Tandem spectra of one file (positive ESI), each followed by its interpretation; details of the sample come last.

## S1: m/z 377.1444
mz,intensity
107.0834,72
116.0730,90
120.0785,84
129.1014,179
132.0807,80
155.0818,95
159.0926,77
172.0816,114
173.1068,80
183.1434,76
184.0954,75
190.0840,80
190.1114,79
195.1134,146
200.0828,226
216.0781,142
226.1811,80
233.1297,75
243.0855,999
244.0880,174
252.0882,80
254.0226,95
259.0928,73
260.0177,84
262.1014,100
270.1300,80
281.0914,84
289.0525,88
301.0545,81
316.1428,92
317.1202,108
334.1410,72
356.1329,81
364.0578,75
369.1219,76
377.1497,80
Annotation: Tentatively Riboflavin, Cc1cc2nc3c(=O)[nH]c(=O)nc-3n(CC(O)C(O)C(O)CO)c2cc1C (C17H20N4O6, [M+H]+). Class: Pteridines and derivatives. (p = 0.65). Eluted at 3.1 min.
Peaks:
- 334.1410 = C16H20N3O5+ (loss of HNCO)
- 317.1202 = C15H17N4O4+ (loss of C2H4O2)
- 289.0525 = C12H9N4O5+ (loss of C5H12O)
- 281.0914 = C16H13N2O3+ (loss of CH8N2O3)
- 262.1014 = C9H16N3O6+ (loss of C8H5N)
- 233.1297 = C13H17N2O2+ (loss of C4H4N2O4)
- 195.1134 = C10H15N2O2+ (loss of C7H6N2O4)
- 184.0954 = C9H14NO3+ (loss of C8H7N3O3)
- 173.1068 = C11H13N2+
- 159.0926 = C10H11N2+
- 155.0818 = C7H11N2O2+
- 132.0807 = C9H10N+
- 129.1014 = C6H13N2O+
- 107.0834 = C8H11+
Chance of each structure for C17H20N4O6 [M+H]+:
- Riboflavin, Cc1cc2nc3c(=O)[nH]c(=O)nc-3n(CC(O)C(O)C(O)CO)c2cc1C: 65%
- Cc1cc2nc3[nH]c(=O)n(CC(O)C(O)C(O)CO)c(=O)c3nc2cc1C: 6%
- Cc1cc2nc(-c3nnco3)c(=O)n(CC(O)C(O)C(O)CO)c2cc1C: 4%
- Cc1ccc2c(nc3c(=O)[nH]c(=O)nc-3n2CC(O)C(O)C(O)CO)c1C: 3%
- none of these: 22%

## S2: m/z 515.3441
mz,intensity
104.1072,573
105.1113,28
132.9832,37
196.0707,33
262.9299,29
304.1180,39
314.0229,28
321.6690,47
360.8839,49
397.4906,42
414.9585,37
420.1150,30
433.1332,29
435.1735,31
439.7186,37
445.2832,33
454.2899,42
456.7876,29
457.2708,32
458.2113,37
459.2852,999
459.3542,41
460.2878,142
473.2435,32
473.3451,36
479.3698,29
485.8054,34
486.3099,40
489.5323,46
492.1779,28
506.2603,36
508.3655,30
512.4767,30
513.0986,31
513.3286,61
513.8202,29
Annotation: Best ion formula, uncertain: C26H53NaO6P+. This ion alone may not settle the call. (p = 0.58). Eluted at 6.7 min.
Peaks:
- 459.2852 = C22H45NaO6P+ (loss of C4H8)

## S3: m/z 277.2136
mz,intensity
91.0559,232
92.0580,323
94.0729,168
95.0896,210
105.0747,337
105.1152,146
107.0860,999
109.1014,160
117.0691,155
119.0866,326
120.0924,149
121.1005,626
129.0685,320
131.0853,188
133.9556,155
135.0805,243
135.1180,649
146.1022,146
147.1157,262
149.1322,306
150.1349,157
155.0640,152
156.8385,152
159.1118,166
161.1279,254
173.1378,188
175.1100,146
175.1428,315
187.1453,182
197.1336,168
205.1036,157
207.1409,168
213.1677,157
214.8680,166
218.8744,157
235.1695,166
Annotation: Best ion formula, uncertain: C18H29O2+. (p = 0.87). Eluted at 7.2 min.
Peaks:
- 235.1695 = C15H23O2+ (loss of C3H6)
- 197.1336 = C15H17+ (loss of C3H12O2)
- 175.1100 = C12H15O+ (loss of C6H14O)
- 149.1322 = C11H17+ (loss of C7H12O2)
- 147.1157 = C11H15+ (loss of C7H14O2)
- 135.1180 = C10H15+ (loss of C8H14O2)
- 135.0805 = C9H11O+ (loss of C9H18O)
- 131.0853 = C10H11+ (loss of C8H18O2)
- 129.0685 = C10H9+ (loss of C8H20O2)
- 121.1005 = C9H13+ (loss of C9H16O2)
- 119.0866 = C9H11+ (loss of C9H18O2)
- 117.0691 = C9H9+ (loss of C9H20O2)
- 109.1014 = C8H13+ (loss of C10H16O2)
- 107.0860 = C8H11+ (loss of C10H18O2)

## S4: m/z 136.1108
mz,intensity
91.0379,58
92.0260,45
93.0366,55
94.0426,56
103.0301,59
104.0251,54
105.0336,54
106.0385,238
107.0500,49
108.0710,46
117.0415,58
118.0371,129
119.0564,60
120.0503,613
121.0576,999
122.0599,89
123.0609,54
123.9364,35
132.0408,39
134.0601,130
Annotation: Best ion formula, uncertain: C9H14N+. This scan alone may not settle the call. Some main peaks are unassigned, so the spectrum may be mixed. Eluted at 11.9 min.

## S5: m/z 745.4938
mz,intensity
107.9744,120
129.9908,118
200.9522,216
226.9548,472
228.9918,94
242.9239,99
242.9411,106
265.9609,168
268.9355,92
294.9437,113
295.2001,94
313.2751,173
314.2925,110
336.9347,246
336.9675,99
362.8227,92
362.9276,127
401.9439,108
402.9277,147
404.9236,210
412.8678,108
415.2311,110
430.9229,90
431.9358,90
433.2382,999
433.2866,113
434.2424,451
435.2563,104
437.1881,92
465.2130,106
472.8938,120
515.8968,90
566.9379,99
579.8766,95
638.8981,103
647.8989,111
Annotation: Best ion formula, uncertain: C38H75NaO10P+. This scan alone may not settle the call. Eluted at 12.3 min.

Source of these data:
Study organism: Scleractinia
Acquired on: maXis
Preparation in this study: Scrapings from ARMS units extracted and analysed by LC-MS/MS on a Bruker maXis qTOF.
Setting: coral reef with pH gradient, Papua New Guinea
Material: ARMS unit scrapings
Method: maXis qTOF LC-MS
Data set: Papua New Guinea pH gradient ARMS
MassIVE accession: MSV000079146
